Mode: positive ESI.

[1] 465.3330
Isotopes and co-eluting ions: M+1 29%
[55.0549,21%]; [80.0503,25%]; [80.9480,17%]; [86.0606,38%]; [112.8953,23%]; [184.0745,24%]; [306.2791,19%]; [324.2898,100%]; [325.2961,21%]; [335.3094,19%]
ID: Composition C26H50KO4+; not identified further. Another ion of the same compound would help confirm this. Some main peaks are unassigned, so the spectrum may be mixed. Retention 379 s. Energy setting: 40.

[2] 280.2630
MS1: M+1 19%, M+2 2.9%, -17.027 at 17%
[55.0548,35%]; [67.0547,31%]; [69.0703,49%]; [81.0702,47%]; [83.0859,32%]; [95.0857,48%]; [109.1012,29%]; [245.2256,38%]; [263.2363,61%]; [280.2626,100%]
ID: A weak lead: FA 18:2 amide, C18H33NO, [M+H]+. Estimated probability 0.66. Retention 379 s. Energy setting: 40.
Annotated peaks: 280.2626 C18H34NO+ precursor; 263.2363 C18H31O+ (loss of NH3); 109.1012 C8H13+ (loss of C10H21NO); 95.0857 C7H11+ (loss of C11H23NO); 83.0859 C6H11+ (loss of C12H23NO); 81.0702 C6H9+ (loss of C12H25NO); 69.0703 C5H9+; 67.0547 C5H7+; 55.0548 C4H7+

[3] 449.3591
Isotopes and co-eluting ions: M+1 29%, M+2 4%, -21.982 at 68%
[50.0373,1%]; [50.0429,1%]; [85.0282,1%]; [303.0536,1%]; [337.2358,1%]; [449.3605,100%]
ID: Ion C26H50NaO4+, likely [M+Na]+ of C26H50O4; structure open. A better scan would help confirm this. Estimated probability 0.72. Retention 379 s. Energy setting: 40.
Ranked candidates for C26H50O4 [M+Na]+: bis (2ethylhexyl) sebacate, CCCCC(CC)COC(=O)CCCCCCCCC(=O)OCC(CC)CCCC 12%; Dioctyl sebacate, CCCCCCCCOC(=O)CCCCCCCCC(=O)OCCCCCCCC 8%; bis(6-methylheptyl) decanedioate, CC(C)CCCCCOC(=O)CCCCCCCCC(=O)OCCCCCC(C)C 5%; none of these 75%
Annotated peaks: 449.3605 C26H50NaO4+ precursor; 337.2358 C18H34NaO4+ (loss of C8H16); 85.0282 C4H5O2+

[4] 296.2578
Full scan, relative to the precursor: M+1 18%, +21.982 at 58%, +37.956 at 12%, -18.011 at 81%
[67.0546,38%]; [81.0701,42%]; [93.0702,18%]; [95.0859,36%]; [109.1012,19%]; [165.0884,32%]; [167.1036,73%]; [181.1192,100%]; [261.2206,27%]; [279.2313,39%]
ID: Composition C18H34NO2+; not identified further. Estimated probability 0.98. Retention 379 s. Energy setting: 40.
Annotated peaks: 279.2313 C18H31O2+ (loss of NH3); 261.2206 C18H29O+ (loss of H2O + NH3); 109.1012 C8H13+ (loss of C10H21NO2); 95.0859 C7H11+; 93.0702 C7H9+; 81.0701 C6H9+; 67.0546 C5H7+

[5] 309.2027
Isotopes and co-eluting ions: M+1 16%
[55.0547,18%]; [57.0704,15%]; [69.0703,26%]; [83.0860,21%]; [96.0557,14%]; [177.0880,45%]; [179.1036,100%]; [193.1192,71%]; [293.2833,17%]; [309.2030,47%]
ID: Ion formula probably C16H30NaO4+. The call may need more than this one scan. Estimated probability 0.69. Retention 379 s. Energy setting: 40.
Annotated peaks: 309.2030 C16H30NaO4+ precursor; 193.1192 C10H18NaO2+ (loss of C6H12O2); 179.1036 C9H16NaO2+ (loss of C7H14O2); 177.0880 C9H14NaO2+ (loss of C7H16O2); 83.0860 C6H11+; 69.0703 C5H9+; 57.0704 C4H9+; 55.0547 C4H7+

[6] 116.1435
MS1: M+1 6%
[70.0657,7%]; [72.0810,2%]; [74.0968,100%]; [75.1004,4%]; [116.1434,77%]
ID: Ion C7H18N+, likely [M+H]+ of C7H17N; structure open. Class: Organonitrogen compounds. Estimated probability 0.89. Retention 380 s. Energy setting: 40.
Ranked candidates for C7H17N [M+H]+: Butylisopropylamine, CCCCNC(C)C 17%; methanidyl(dipropyl)azanium, [CH2-][NH+](CCC)CCC 3%; none of these 80%
Annotated peaks: 116.1434 C7H18N+ precursor; 74.0968 C4H12N+ (loss of C3H6)

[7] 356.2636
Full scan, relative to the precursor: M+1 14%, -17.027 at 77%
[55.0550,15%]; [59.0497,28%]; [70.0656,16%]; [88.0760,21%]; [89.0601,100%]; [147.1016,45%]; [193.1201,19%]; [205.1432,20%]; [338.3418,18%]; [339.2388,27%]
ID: Ion formula probably C16H38NO7+. Class: Organooxygen compounds. Estimated probability 0.87. Retention 380 s. Energy setting: 40.
Annotated peaks: 339.2388 C16H35O7+ (loss of NH3); 147.1016 C7H15O3+; 89.0601 C4H9O2+; 59.0497 C3H7O+; 55.0550 C4H7+

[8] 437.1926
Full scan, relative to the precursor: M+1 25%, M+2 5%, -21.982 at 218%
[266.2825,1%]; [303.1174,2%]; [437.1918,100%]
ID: Ion formula probably C24H30NaO6+. A better scan would help confirm this. Retention 380 s. Energy setting: 40.

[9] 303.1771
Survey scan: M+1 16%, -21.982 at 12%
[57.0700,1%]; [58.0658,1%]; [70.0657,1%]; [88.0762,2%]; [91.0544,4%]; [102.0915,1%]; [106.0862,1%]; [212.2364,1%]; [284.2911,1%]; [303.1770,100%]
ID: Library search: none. No formula scored well. Fragments with one fitting formula: 106.0862 C4H12NO2+, 102.0915 C5H12NO+, 91.0544 C7H7+, 88.0762 C4H10NO+, 70.0657 C4H8N+, 57.0700 C4H9+. Often a marker: 91.0544 (benzyl or tropylium), 70.0657 (proline immonium); isomers are possible. Retention 380 s. Energy setting: 40.

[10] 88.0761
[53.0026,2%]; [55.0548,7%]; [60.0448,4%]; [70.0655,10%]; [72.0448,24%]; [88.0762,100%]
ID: Ion C4H10NO+, likely [M+H]+ of C4H9NO; structure open. Estimated probability 0.88. The spectrum may be mixed. Retention 380 s. Energy setting: 40.
Ranked candidates for C4H9NO [M+H]+: Butyramide, CCCC(N)=O 18%; Dimethylacetamide, CC(=O)N(C)C 15%; Isobutyramide, CC(C)C(N)=O 6%; 3-aminobut-3-en-1-ol, C=C(N)CCO 6%; none of these 55%
Annotated peaks: 88.0762 C4H10NO+ precursor; 72.0448 C3H6NO+ (loss of CH4); 70.0655 C4H8N+ (loss of H2O); 60.0448 C2H6NO+ (loss of C2H4)

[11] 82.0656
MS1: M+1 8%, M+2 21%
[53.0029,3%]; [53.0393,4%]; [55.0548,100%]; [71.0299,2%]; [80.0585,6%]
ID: Ion formula probably C5H8N+. Estimated probability 0.64. Retention 381 s. Energy setting: 40.
Annotated peaks: 55.0548 C4H7+ (loss of HCN)

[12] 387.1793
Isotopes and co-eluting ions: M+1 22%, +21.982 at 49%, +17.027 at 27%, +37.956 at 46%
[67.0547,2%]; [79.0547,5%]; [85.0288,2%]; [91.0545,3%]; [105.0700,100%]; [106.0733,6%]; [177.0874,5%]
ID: [M+H]+ of C22H26O6; best candidate, uncertain: Cc1ccc(C2OC3COC(c4ccc(C)cc4)OC3C(C(O)CO)O2)cc1. Estimated probability 0.59. Retention 381 s. Energy setting: 40.
Ranked candidates for C22H26O6 [M+H]+: Cc1ccc(C2OC3COC(c4ccc(C)cc4)OC3C(C(O)CO)O2)cc1 59%; none of these 41%
Annotated peaks: 105.0700 C8H9+; 79.0547 C6H7+

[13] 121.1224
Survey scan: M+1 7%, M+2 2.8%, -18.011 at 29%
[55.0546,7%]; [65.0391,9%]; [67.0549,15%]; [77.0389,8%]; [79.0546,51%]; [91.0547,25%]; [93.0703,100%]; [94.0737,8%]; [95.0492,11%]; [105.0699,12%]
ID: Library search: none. No formula scored well. Retention 381 s. Energy setting: 40.

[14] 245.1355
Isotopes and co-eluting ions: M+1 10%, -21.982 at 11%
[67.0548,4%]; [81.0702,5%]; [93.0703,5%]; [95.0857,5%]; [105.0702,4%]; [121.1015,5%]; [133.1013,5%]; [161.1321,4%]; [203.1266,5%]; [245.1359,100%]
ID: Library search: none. No formula scored well. Neutral losses: C2H2O to 203.1266. Fragments with one fitting formula: 161.1321 C12H17+, 133.1013 C10H13+, 121.1015 C9H13+, 105.0702 C8H9+, 95.0857 C7H11+, 93.0703 C7H9+, 81.0702 C6H9+, 67.0548 C5H7+. Retention 381 s. Energy setting: 40.

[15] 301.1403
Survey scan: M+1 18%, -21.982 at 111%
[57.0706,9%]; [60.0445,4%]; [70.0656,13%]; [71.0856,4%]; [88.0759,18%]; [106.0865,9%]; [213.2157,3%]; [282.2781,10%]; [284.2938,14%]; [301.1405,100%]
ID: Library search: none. No formula scored well. Fragments with one fitting formula: 106.0865 C4H12NO2+, 88.0759 C4H10NO+, 71.0856 C5H11+, 70.0656 C4H8N+, 60.0445 C2H6NO+. Often a marker: 70.0656 (proline immonium); isomers are possible. Retention 381 s. Energy setting: 40.

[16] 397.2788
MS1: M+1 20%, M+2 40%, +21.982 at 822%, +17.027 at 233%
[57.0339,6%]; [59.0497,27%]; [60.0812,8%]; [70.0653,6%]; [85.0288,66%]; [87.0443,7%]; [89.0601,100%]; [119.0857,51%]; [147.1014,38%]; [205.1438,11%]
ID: Ion formula probably C19H41O8+. Estimated probability 0.76. Retention 381 s. Energy setting: 40.
Ranked candidates for C19H40O8 [M+H]+: CC(CO)OCC(C)OCC(C)OCC(C)OCC(C)OCCOCCO (in silico) 7%; COCC(O)COC(C)COC(C)COC(C)COC(C)COC(C)CO 5%; none of these 88%
Annotated peaks: 205.1438 C10H21O4+ (loss of C9H20O4); 147.1014 C7H15O3+; 119.0857 C9H11+; 89.0601 C4H9O2+; 87.0443 C4H7O2+; 85.0288 C4H5O2+; 59.0497 C3H7O+; 57.0339 C3H5O+

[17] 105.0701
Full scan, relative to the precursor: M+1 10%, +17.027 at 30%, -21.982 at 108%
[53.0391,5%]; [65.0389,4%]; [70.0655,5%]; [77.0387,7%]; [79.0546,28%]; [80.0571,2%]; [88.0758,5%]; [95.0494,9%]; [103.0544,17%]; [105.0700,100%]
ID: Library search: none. No formula scored well. Neutral losses: C2H4 to 77.0387. Fragments with one fitting formula: 103.0544 C8H7+, 79.0546 C6H7+, 77.0387 C6H5+, 65.0389 C5H5+, 53.0391 C4H5+. Retention 381 s. Energy setting: 40.

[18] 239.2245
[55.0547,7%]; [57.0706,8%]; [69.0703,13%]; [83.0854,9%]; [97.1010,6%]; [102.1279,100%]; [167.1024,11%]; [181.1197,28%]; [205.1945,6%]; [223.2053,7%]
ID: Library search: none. No formula scored well. Fragments with one fitting formula: 102.1279 C6H16N+. Retention 381 s. Energy setting: 40.

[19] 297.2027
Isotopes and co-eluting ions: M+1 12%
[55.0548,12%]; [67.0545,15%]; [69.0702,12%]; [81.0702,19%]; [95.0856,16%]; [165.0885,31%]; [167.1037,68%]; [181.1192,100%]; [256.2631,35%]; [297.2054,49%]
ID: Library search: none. No formula scored well. Fragments with one fitting formula: 95.0856 C7H11+, 81.0702 C6H9+, 69.0702 C5H9+, 67.0545 C5H7+, 55.0548 C4H7+. Retention 381 s. Energy setting: 40.

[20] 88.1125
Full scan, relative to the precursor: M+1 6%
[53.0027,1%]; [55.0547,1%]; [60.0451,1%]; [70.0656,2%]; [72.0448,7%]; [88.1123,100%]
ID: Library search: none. No formula scored well. Retention 382 s. Energy setting: 40.

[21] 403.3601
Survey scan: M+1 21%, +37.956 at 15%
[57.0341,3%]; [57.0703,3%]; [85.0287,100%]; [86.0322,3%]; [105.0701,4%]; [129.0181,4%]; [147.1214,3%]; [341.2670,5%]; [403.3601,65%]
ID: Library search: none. Ranked ion formulas (unconfirmed): C24H51O2S+ 0.10. Fragments with one fitting formula: 85.0287 C4H5O2+. Retention 382 s. Energy setting: 40.

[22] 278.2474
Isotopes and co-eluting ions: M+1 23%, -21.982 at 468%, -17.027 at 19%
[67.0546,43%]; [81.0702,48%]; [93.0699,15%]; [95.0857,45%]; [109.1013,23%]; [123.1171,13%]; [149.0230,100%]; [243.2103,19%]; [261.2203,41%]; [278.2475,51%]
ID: Ion formula probably C18H32NO+. Possibly formed in the source. Estimated probability 0.88. Retention 382 s. Energy setting: 40.
Annotated peaks: 278.2475 C18H32NO+ precursor; 243.2103 C18H27+ (loss of H2O + NH3); 123.1171 C9H15+ (loss of C9H17NO); 109.1013 C8H13+ (loss of C10H19NO); 95.0857 C7H11+ (loss of C11H21NO); 93.0699 C7H9+ (loss of C11H23NO); 81.0702 C6H9+ (loss of C12H23NO); 67.0546 C5H7+

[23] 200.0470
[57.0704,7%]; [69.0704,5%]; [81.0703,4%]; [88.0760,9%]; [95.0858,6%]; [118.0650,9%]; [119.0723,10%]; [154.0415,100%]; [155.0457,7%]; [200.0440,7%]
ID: Likely Fenclonine, NC(Cc1ccc(Cl)cc1)C(=O)O or a close isomer (C9H10ClNO2, [M+H]+). Estimated probability 0.74. The spectrum may be mixed. Retention 382 s. Energy setting: 40.
Ranked candidates for C9H10ClNO2 [M+H]+: Fenclonine, NC(Cc1ccc(Cl)cc1)C(=O)O 44%; none of these 56%
Annotated peaks: 154.0415 C8H9ClN+ (loss of CH2O2); 119.0723 C8H9N+•; 118.0650 C8H8N+ (loss of CH3ClO2); 95.0858 C7H11+ (loss of C2ClNO2); 81.0703 C6H9+ (loss of C3H2ClNO2); 69.0704 C5H9+ (loss of C4H2ClNO2); 57.0704 C4H9+ (loss of C5H2ClNO2)

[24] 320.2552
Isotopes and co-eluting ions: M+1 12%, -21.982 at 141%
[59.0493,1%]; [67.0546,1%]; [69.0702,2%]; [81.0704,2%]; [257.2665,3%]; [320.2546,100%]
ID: Composition C18H35NNaO2+; not identified further. Another ion of the same compound would help confirm this. Estimated probability 0.97. Retention 382 s. Energy setting: 40.
Annotated peaks: 320.2546 C18H35NNaO2+ precursor; 81.0704 C6H9+; 69.0702 C5H9+; 67.0546 C5H7+; 59.0493 C3H7O+

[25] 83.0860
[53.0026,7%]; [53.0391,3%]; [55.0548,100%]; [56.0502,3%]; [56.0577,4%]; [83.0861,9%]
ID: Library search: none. No formula scored well. Neutral losses: C2H4 to 55.0548. Fragments with one fitting formula: 55.0548 C4H7+. The spectrum may be mixed. Retention 382 s. Energy setting: 40.

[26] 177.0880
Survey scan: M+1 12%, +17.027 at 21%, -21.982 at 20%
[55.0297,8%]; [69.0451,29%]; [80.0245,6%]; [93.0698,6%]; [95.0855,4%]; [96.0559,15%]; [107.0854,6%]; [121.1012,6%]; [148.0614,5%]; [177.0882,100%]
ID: Composition C9H14NaO2+; not identified further. Another ion of the same compound would help confirm this. Retention 382 s. Energy setting: 40.

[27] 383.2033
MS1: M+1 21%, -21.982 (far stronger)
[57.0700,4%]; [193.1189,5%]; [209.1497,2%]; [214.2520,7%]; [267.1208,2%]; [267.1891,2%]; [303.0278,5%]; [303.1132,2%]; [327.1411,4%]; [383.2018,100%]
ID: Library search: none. No formula scored well. Neutral losses: C4H8 to 327.1411. Fragments with one fitting formula: 57.0700 C4H9+. Retention 382 s. Energy setting: 40.

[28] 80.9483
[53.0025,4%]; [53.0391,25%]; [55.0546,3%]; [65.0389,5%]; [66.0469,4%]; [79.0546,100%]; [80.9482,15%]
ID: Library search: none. No formula scored well. The spectrum may be mixed. Retention 382 s. Energy setting: 40.

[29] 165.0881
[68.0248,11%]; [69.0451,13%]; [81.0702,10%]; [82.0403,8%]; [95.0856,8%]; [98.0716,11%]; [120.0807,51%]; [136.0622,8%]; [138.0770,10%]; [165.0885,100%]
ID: Ion formula probably C6H9N6+. The call may need more than this one scan. Retention 382 s. Energy setting: 40.

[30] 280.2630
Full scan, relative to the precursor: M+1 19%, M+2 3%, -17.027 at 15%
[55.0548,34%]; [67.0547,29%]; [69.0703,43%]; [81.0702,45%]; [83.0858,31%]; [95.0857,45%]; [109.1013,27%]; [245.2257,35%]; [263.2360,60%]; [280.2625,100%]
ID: Composition C18H34NO+; not identified further. Estimated probability 1.00. Retention 382 s. Energy setting: 40.
Annotated peaks: 280.2625 C18H34NO+ precursor; 245.2257 C18H29+ (loss of H2O + NH3); 109.1013 C8H13+ (loss of C10H21NO); 95.0857 C7H11+ (loss of C11H23NO); 83.0858 C6H11+ (loss of C12H23NO); 81.0702 C6H9+ (loss of C12H25NO); 69.0703 C5H9+; 67.0547 C5H7+; 55.0548 C4H7+

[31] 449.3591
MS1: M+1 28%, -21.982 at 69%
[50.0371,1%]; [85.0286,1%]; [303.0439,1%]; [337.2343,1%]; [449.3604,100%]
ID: Ion C26H50NaO4+, likely [M+Na]+ of C26H50O4; structure open. A better scan would help confirm this. Estimated probability 0.75. Retention 383 s. Energy setting: 40.
Ranked candidates for C26H50O4 [M+Na]+: Dioctyl sebacate, CCCCCCCCOC(=O)CCCCCCCCC(=O)OCCCCCCCC 18%; bis (2ethylhexyl) sebacate, CCCCC(CC)COC(=O)CCCCCCCCC(=O)OCC(CC)CCCC 7%; bis(6-methylheptyl) decanedioate, CC(C)CCCCCOC(=O)CCCCCCCCC(=O)OCCCCCC(C)C 4%; 10-O-(2-ethylhexyl) 1-O-octyl decanedioate, CCCCCCCCOC(=O)CCCCCCCCC(=O)OCC(CC)CCCC 3%; none of these 68%
Annotated peaks: 449.3604 C26H50NaO4+ precursor; 337.2343 C18H34NaO4+ (loss of C8H16); 85.0286 C4H5O2+

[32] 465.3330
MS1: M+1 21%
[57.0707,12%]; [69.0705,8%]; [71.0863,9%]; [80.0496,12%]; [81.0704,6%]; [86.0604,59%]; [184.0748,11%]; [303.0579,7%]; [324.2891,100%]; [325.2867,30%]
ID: Composition C26H50KO4+; not identified further. Another ion of the same compound would help confirm this. Some main peaks are unassigned, so the spectrum may be mixed. Retention 383 s. Energy setting: 40.

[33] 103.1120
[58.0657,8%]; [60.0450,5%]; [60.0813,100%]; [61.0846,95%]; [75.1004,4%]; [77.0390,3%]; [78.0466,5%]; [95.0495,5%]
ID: Ion formula probably C6H15O+. Another ion of the same compound would help confirm this. The spectrum may be mixed. Retention 383 s. Energy setting: 40.

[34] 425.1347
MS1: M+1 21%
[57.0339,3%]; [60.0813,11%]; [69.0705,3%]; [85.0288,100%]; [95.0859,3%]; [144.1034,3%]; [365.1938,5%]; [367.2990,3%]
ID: Ion formula probably C22H26KO6+. Another ion of the same compound would help confirm this. Estimated probability 0.63. Retention 383 s. Energy setting: 40.
Annotated peaks: 85.0288 C4H5O2+

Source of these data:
Source: Homo sapiens
Mass spectrometer: Thermo Q Exactive HF-X Orbitrap
Sample metadata: method: positive ion mode; material: gastric cancer cells; genotype: ESRP1 knockdown (shRNA); strain: SNU-668 Erastin-resistant; sample source: siESRP1_2; treatment: Knockout
Data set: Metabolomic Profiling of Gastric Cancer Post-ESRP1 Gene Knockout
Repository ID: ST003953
